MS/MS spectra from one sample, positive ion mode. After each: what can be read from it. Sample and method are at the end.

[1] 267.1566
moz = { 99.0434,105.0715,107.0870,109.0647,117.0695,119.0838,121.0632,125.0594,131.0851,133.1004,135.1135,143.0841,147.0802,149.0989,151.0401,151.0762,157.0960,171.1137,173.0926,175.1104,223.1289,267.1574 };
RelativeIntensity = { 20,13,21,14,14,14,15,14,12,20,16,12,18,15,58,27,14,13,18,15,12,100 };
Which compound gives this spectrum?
Neutral losses: C5H8O4 to 135.1135. Low-mass fragments fit 133.1004 C10H13+. Formula: undetermined. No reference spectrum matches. Eluted at 175 s.

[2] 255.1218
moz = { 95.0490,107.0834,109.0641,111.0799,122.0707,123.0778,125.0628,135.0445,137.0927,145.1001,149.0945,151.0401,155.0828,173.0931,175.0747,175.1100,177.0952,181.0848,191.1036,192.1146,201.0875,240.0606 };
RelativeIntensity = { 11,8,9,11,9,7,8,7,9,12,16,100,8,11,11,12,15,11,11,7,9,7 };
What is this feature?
The ion is C13H19O5+. A better scan would help confirm this. Eluted at 176 s.

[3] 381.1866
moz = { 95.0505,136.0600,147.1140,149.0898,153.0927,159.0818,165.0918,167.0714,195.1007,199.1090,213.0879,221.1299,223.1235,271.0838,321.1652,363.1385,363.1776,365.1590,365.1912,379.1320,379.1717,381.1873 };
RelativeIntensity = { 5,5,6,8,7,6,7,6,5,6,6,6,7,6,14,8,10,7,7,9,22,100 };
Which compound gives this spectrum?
Ion formula probably C18H30NaO7+. A better scan would help confirm this. Eluted at 176 s.

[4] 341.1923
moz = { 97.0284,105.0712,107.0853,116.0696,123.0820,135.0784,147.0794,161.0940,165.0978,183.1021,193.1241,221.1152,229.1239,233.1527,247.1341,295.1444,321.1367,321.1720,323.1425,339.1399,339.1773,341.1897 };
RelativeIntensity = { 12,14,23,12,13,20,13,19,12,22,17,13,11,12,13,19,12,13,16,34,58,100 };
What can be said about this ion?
Low-mass fragments fit 107.0853 C8H11+, 97.0284 C5H5O2+. Formula: undetermined. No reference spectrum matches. Eluted at 176 s.

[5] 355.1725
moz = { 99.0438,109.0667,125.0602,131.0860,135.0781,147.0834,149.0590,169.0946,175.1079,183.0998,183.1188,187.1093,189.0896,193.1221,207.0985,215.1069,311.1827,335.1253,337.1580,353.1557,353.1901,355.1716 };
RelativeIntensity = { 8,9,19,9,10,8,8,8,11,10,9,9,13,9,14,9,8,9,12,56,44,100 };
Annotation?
Ion formula probably C16H28NaO7+. Eluted at 177 s.

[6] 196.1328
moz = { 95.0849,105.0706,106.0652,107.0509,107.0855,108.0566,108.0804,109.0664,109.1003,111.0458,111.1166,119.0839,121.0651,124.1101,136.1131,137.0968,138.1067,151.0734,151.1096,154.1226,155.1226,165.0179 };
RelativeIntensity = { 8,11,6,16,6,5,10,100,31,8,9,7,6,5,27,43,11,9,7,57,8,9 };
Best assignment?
The ion is C11H18NO2+. Eluted at 178 s.

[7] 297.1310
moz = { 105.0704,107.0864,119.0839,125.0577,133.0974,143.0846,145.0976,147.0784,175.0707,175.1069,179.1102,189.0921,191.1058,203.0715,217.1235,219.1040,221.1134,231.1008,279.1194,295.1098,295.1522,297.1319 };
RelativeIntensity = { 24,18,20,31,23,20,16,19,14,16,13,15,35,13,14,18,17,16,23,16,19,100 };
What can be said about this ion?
Ion formula probably C13H22NaO6+. A better scan would help confirm this. Eluted at 178 s.

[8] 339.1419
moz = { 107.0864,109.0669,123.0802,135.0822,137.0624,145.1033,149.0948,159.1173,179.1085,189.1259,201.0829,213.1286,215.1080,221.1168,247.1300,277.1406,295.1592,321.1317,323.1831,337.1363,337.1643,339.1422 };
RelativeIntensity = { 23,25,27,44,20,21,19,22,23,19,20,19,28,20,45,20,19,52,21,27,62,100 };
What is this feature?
Ion formula probably C15H24NaO7+. A better scan would help confirm this. Eluted at 180 s.

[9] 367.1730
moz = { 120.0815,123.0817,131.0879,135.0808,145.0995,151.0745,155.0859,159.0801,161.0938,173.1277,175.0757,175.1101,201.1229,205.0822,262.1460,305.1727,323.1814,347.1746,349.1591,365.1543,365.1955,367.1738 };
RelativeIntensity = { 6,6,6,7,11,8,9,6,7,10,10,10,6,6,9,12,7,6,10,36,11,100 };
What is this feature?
Low-mass fragments fit 155.0859 C12H11+, 135.0808 C9H11O+. Formula: undetermined. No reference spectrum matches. Eluted at 183 s.

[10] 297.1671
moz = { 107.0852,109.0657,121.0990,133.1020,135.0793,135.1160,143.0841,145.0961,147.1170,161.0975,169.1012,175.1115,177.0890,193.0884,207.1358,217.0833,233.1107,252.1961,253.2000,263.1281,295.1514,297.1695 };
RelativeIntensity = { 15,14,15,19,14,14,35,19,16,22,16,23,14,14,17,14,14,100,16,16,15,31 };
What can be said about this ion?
Low-mass fragments fit 169.1012 C13H13+, 147.1170 C11H15+, 135.1160 C10H15+, 107.0852 C8H11+. Formula: undetermined. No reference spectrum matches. Eluted at 184 s.

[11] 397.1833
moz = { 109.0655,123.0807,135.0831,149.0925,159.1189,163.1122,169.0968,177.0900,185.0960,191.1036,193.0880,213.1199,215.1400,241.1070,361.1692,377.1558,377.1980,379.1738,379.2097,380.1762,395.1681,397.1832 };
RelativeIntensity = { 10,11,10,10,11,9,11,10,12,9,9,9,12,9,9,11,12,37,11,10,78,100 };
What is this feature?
Ion formula probably C18H30NaO8+. A better scan would help confirm this. Eluted at 186 s.

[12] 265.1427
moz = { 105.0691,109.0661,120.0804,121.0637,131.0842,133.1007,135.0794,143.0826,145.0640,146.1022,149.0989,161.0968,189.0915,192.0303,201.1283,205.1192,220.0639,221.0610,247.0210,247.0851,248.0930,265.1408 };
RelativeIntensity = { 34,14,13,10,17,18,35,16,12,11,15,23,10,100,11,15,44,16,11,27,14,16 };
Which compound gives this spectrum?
Neutral losses: C5H8O4 to 133.1007. Low-mass fragments fit 133.1007 C10H13+, 120.0804 C8H10N+, 105.0691 C8H9+. Formula: undetermined. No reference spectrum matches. Eluted at 186 s.

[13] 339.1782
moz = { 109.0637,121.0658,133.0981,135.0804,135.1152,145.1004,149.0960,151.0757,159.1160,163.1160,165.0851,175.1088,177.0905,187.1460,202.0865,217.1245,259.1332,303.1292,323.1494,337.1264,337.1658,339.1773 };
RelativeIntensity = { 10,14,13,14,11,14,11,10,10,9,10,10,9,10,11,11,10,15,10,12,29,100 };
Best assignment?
Ion formula probably C16H28NaO6+. A better scan would help confirm this. Eluted at 186 s.
Peak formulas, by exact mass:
339.1773 C16H28NaO6+ precursor
177.0905 C11H13O2+ (C5H15NaO4 lost)
175.1088 C10H16NaO+ (C6H12O5 lost)
159.1160 C12H15+ (C4H13NaO6 lost)
151.0757 C9H11O2+ (C7H17NaO4 lost)
149.0960 C10H13O+ (C6H15NaO5 lost)
145.1004 C11H13+ (C5H15NaO6 lost)
135.0804 C9H11O+

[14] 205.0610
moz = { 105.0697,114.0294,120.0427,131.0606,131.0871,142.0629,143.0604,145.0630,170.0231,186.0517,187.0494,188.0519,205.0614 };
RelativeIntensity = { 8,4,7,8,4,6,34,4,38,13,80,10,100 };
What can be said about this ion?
Likely formula C10H8N2O3 ([M+H]+, ion C10H9N2O3+). A better scan would help confirm this. Eluted at 189 s.
Peak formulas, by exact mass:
205.0614 C10H9N2O3+ precursor
187.0494 C10H7N2O2+ (H2O lost)
143.0604 C9H7N2+ (CH2O3 lost)
131.0606 C8H7N2+ (C2H2O3 lost)
105.0697 C8H9+ (C2N2O3 lost)

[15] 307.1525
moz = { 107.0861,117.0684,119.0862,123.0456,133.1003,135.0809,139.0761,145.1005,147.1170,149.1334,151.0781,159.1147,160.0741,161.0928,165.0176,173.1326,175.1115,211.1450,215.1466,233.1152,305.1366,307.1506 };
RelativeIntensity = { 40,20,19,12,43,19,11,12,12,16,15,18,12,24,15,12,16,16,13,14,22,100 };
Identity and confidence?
Ion formula probably C15H24NaO5+. A better scan would help confirm this. Eluted at 190 s.
Peak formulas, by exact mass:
307.1506 C15H24NaO5+ precursor
233.1152 C12H18NaO3+ (C3H6O2 lost)
175.1115 C12H15O+ (C3H9NaO4 lost)
173.1326 C13H17+ (C2H7NaO5 lost)
161.0928 C9H14NaO+ (C6H10O4 lost)
147.1170 C11H15+ (C4H9NaO5 lost)
145.1005 C11H13+ (C4H11NaO5 lost)
139.0761 C8H11O2+ (C7H13NaO3 lost)
135.0809 C9H11O+ (C6H13NaO4 lost)
133.1003 C10H13+ (C5H11NaO5 lost)
119.0862 C9H11+ (C6H13NaO5 lost)
107.0861 C8H11+

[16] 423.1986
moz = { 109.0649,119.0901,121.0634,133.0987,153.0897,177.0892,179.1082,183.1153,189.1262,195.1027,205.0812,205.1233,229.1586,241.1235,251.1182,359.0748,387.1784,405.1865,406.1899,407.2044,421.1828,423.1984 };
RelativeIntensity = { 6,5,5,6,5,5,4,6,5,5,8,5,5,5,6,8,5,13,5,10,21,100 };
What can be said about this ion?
Ion formula probably C20H32NaO8+. Eluted at 191 s.

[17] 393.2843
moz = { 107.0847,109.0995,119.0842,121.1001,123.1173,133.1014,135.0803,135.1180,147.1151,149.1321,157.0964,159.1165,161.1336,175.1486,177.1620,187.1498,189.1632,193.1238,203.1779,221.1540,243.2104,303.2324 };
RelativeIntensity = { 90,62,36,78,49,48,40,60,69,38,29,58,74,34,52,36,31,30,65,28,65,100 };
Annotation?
Low-mass fragments fit 159.1165 C12H15+, 149.1321 C11H17+, 135.0803 C9H11O+, 133.1014 C10H13+, 123.1173 C9H15+, 107.0847 C8H11+. Formula: undetermined. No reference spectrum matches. Eluted at 191 s.

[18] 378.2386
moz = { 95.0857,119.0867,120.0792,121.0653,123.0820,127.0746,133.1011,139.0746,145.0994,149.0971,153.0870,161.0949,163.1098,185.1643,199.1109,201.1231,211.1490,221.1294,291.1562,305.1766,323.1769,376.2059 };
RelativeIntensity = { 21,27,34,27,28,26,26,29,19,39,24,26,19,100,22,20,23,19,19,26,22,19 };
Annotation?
Ion formula probably C20H32N3O4+. A better scan would help confirm this. Eluted at 194 s.
Ranked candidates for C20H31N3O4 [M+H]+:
Val-Ile-Phe, CCC(C)C(NC(=O)C(N)C(C)C)C(=O)NC(Cc1ccccc1)C(=O)O, p=0.13
Val-Leu-Phe, CC(C)CC(NC(=O)C(N)C(C)C)C(=O)NC(Cc1ccccc1)C(=O)O, p=0.11
Ile-Val-Phe, CCC(C)C(N)C(=O)NC(C(=O)NC(Cc1ccccc1)C(=O)O)C(C)C, p=0.05
none of these, p=0.71
Peak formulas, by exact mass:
291.1562 C15H21N3O3+•
221.1294 C12H17N2O2+ (C8H15NO2 lost)
211.1490 C16H19+ (C4H13N3O4 lost)
201.1231 C9H17N2O3+ (C11H15NO lost)
199.1109 C14H15O+ (C6H17N3O3 lost)
185.1643 C10H21N2O+ (C10H11NO3 lost)
163.1098 C9H13N3+•
161.0949 C9H11N3+•
153.0870 C4H13N2O4+
139.0746 C8H11O2+
133.1011 C10H13+
127.0746 C7H11O2+
121.0653 C8H9O+
95.0857 C7H11+

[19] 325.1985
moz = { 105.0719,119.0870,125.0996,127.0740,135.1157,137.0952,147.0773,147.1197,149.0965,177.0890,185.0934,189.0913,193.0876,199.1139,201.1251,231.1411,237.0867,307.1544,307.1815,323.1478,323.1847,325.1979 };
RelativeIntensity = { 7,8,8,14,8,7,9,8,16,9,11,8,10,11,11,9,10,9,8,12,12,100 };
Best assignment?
Ion formula probably C16H30NaO5+. A better scan would help confirm this. Eluted at 195 s.

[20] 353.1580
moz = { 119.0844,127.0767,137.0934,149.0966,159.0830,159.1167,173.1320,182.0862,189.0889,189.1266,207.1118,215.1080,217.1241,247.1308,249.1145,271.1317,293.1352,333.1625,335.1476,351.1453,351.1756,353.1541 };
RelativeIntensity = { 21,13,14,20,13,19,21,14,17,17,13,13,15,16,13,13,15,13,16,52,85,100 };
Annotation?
Neutral losses: H2O to 335.1476. Low-mass fragments fit 173.1320 C13H17+, 159.1167 C12H15+, 149.0966 C10H13O+. Formula: undetermined. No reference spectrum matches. Eluted at 195 s.

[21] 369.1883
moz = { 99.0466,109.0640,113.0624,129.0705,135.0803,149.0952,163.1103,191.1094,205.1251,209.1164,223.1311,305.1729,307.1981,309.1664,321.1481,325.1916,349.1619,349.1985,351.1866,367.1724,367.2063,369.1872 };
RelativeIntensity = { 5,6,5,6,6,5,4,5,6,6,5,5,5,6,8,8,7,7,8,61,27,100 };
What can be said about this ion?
Ion formula probably C17H30NaO7+. Another ion of the same compound would help confirm this. Eluted at 197 s.

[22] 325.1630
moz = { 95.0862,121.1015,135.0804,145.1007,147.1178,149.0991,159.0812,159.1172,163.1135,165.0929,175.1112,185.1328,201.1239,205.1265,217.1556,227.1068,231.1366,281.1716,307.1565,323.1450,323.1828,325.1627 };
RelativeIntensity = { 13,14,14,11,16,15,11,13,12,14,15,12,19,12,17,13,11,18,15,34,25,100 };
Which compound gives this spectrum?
The ion is C17H25O6+. A better scan would help confirm this. Eluted at 199 s.

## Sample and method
Organism: Atta texana
MS platform: maXis
Extract: dichloromethane-methanol (2:1)
Material: fungus garden
Setting: fungus garden layer C
Method: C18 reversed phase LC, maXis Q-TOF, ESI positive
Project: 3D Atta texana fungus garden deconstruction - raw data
